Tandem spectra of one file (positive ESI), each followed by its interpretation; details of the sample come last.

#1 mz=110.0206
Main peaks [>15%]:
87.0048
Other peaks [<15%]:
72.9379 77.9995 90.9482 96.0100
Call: Probably not a sample metabolite as such: magnesium adduct ion, MgC2H4N3O+. This scan alone may not settle the call. Estimated probability 0.90. Elutes at 133 s.

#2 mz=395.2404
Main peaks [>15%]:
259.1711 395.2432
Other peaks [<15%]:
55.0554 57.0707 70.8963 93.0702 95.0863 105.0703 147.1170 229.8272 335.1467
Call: Ion formula probably C20H36NaO6+. This ion alone may not settle the call. Estimated probability 0.72. Elutes at 161 s.
Annotated peaks: 395.2432 C20H36NaO6+ (precursor); 259.1711 C17H23O2+; 147.1170 C11H15+; 105.0703 C8H9+; 95.0863 C7H11+; 93.0702 C7H9+; 57.0707 C4H9+; 55.0554 C4H7+

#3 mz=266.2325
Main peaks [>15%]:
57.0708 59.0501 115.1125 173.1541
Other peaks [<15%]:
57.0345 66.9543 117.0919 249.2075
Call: [M+NH4]+ of C13H28O4; a weak lead is Tri(propylene glycol) butyl ether, CCCCOCC(C)OCC(C)OCC(C)O or something close to it. Estimated probability 0.56. Elutes at 164 s.
Annotated peaks: 249.2075 C13H29O4+ (loss of NH3); 173.1541 C10H21O2+ (loss of C3H11NO2); 117.0919 C6H13O2+; 115.1125 C7H15O+; 59.0501 C3H7O+; 57.0708 C4H9+
Candidates for C13H28O4 [M+NH4]+, with the chance of each: Tri(propylene glycol) butyl ether, CCCCOCC(C)OCC(C)OCC(C)O 0.37; 3-[3-(3-butoxypropoxy)propoxy]propan-1-ol, CCCCOCCCOCCCOCCCO 0.14; none of these 0.49

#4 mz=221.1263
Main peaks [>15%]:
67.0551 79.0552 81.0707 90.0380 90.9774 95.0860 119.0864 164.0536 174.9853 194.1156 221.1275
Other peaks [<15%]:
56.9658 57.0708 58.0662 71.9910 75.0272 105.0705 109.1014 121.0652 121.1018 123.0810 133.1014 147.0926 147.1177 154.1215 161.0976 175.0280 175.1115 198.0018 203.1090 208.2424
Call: Precursor loses HCN to 194.1156. Small ions: 147.0926 C9H11N2+, 123.0810 C8H11O+, 121.1018 C9H13+, 109.1014 C8H13+, 95.0860 C7H11+, 81.0707 C6H9+, 79.0552 C6H7+, 67.0551 C5H7+. No confident formula. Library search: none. Elutes at 145 s.

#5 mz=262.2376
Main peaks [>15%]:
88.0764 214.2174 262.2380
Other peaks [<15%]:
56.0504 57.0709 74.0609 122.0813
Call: [M+H]+ of C14H31NO3; a weak lead is N,N-bis(2-hydroxyethyl)decan-1-amine oxide, CCCCCCCCCC[N+]([O-])(CCO)CCO or something close to it. Estimated probability 0.64. Elutes at 157 s.
Annotated peaks: 262.2380 C14H32NO3+ (precursor); 214.2174 C13H28NO+ (loss of CH4O2); 122.0813 C4H12NO3+; 88.0764 C4H10NO+; 74.0609 C3H8NO+; 57.0709 C4H9+; 56.0504 C3H6N+
Candidates for C14H31NO3 [M+H]+, with the chance of each: N,N-bis(2-hydroxyethyl)decan-1-amine oxide, CCCCCCCCCC[N+]([O-])(CCO)CCO 0.64; none of these 0.36

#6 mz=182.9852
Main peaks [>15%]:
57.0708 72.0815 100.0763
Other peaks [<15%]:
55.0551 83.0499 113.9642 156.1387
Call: Probably not a sample metabolite as such: iron adduct ion, FeC5H7N2O2+. This scan alone may not settle the call. Estimated probability 0.80. Elutes at 152 s.

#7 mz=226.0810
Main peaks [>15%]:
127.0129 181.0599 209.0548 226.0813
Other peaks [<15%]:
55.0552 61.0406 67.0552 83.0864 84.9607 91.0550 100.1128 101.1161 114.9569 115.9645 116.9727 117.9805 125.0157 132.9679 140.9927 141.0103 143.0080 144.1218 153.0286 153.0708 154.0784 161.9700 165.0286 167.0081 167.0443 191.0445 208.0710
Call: Precursor loses NH3 to 209.0548, CH3NO to 181.0599. No confident formula. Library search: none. Elutes at 137 s.

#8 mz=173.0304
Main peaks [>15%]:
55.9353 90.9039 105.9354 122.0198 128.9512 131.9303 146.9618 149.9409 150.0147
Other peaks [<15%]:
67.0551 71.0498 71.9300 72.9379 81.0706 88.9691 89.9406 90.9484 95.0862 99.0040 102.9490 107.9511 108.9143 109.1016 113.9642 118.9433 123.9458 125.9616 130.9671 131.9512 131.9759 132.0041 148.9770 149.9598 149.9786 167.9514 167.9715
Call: Likely inorganic or metal-containing ion. Estimated probability 0.80. Elutes at 34 s.

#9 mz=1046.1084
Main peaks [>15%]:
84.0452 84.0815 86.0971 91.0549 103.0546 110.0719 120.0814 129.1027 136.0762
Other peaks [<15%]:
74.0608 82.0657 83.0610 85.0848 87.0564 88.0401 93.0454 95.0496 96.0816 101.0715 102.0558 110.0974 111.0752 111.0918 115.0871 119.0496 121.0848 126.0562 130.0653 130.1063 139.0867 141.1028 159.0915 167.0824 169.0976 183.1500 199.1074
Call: Small ions: 141.1028 C7H13N2O+, 136.0762 C8H10NO+, 129.1027 C6H13N2O+, 120.0814 C8H10N+, 115.0871 C5H11N2O+, 110.0719 C5H8N3+, 103.0546 C8H7+, 102.0558 C4H8NO2+, 101.0715 C4H9N2O+, 93.0454 C5H5N2+, 91.0549 C7H7+, 88.0401 C3H6NO2+, 86.0971 C5H12N+, 84.0815 C5H10N+, 84.0452 C4H6NO+, 83.0610 C4H7N2+, 82.0657 C5H8N+, 74.0608 C3H8NO+. Often a marker: 136.0762 (tyrosine immonium), 120.0814 (phenylalanine immonium), 110.0719 (histidine immonium); isomers are possible. No confident formula. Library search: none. Elutes at 149 s.

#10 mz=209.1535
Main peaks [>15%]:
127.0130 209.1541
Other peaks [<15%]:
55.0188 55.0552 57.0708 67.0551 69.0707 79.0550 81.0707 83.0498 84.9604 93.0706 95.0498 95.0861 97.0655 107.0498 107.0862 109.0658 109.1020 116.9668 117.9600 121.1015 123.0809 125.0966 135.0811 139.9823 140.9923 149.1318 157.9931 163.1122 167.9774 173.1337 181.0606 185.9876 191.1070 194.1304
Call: Ion formula probably C13H21O2+. Estimated probability 0.73. Elutes at 149 s.
Annotated peaks: 209.1541 C13H21O2+ (precursor); 194.1304 C12H18O2+•; 173.1337 C13H17+ (loss of 2 H2O); 163.1122 C11H15O+ (loss of C2H6O); 135.0811 C9H11O+ (loss of C4H10O); 125.0966 C8H13O+ (loss of C5H8O); 123.0809 C8H11O+ (loss of C5H10O); 121.1015 C9H13+ (loss of C4H8O2); 109.1020 C8H13+; 109.0658 C7H9O+; 107.0862 C8H11+; 107.0498 C7H7O+; 97.0655 C6H9O+; 95.0861 C7H11+; 95.0498 C6H7O+; 93.0706 C7H9+; 83.0498 C5H7O+; 81.0707 C6H9+; 79.0550 C6H7+; 69.0707 C5H9+; 67.0551 C5H7+; 57.0708 C4H9+; 55.0552 C4H7+; 55.0188 C3H3O+

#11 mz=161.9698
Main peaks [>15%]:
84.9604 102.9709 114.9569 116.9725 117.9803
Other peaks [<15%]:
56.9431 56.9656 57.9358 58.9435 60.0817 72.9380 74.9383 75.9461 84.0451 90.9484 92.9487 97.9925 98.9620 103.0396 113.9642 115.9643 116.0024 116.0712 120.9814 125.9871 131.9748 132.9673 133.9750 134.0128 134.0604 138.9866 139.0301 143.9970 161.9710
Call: Likely inorganic or metal-containing ion. Estimated probability 0.80. Elutes at 28 s.

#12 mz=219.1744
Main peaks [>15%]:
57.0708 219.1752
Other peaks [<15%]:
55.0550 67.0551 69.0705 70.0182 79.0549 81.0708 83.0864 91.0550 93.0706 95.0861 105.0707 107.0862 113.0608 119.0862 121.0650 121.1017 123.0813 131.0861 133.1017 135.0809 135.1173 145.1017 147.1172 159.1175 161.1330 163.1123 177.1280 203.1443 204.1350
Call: [M+H-H2O]+ of C15H24O2; best candidate, uncertain: 3,5-Di-tert-butyl-4-hydroxybenzyl alcohol, CC(C)(C)c1cc(CO)cc(C(C)(C)C)c1O. Likely class: Benzene and substituted derivatives. Estimated probability 0.52. Elutes at 185 s.
Annotated peaks: 219.1752 C15H23O+ (precursor); 203.1443 C14H19O+ (loss of CH4); 177.1280 C12H17O+ (loss of C3H6); 163.1123 C11H15O+ (loss of C4H8); 161.1330 C12H17+ (loss of C3H6O); 159.1175 C12H15+ (loss of C3H8O); 145.1017 C11H13+ (loss of C4H10O); 135.1173 C10H15+ (loss of C5H8O); 135.0809 C9H11O+ (loss of C6H12); 133.1017 C10H13+ (loss of C5H10O); 131.0861 C10H11+ (loss of C5H12O); 123.0813 C8H11O+ (loss of C7H12); 121.1017 C9H13+ (loss of C6H10O); 121.0650 C8H9O+ (loss of C7H14); 119.0862 C9H11+; 107.0862 C8H11+; 105.0707 C8H9+; 95.0861 C7H11+; 93.0706 C7H9+; 91.0550 C7H7+; 83.0864 C6H11+; 81.0708 C6H9+; 69.0705 C5H9+; 67.0551 C5H7+; 57.0708 C4H9+; 55.0550 C4H7+
Candidates, with the chance of each: 3,5-Di-tert-butyl-4-hydroxybenzyl alcohol, CC(C)(C)c1cc(CO)cc(C(C)(C)C)c1O as [M+H-H2O]+ 0.52; C=C1C=C(C(C)(C)C)C(=O)C(C(C)(C)C)=C1 as [M+H]+ 0.05; none of these 0.43

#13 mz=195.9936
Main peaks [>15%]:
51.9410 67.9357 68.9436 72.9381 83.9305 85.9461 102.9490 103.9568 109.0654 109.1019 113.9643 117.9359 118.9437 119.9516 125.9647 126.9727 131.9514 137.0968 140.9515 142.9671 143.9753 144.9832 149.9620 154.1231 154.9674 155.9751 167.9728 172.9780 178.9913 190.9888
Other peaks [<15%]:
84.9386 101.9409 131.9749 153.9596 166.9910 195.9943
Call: Likely inorganic or metal-containing ion. Estimated probability 0.80. Elutes at 152 s.

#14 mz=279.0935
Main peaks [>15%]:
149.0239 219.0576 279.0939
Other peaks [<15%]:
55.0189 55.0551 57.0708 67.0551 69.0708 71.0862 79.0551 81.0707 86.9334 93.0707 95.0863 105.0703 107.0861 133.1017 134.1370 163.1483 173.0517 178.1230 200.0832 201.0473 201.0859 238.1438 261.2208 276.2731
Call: Ion formula probably C18H16OP+. Elutes at 164 s.

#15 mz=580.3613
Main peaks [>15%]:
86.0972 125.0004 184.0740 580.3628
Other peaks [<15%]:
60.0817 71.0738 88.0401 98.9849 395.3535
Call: Likely formula C28H54NO9P ([M+H]+, ion C28H55NO9P+). Likely class: Glycerophospholipids. Estimated probability 0.79. Elutes at 178 s.
Annotated peaks: 580.3628 C28H55NO9P+ (precursor); 184.0740 C5H15NO4P+; 125.0004 C2H6O4P+; 98.9849 H4O4P+; 86.0972 C5H12N+; 60.0817 C3H10N+

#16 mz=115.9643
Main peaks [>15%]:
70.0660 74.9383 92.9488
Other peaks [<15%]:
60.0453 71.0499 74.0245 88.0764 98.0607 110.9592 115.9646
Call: No confident formula. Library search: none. Elutes at 152 s.

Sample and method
Instrument: Q Exactive Plus
Method: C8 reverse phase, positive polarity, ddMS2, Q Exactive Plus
Run type: blank
Data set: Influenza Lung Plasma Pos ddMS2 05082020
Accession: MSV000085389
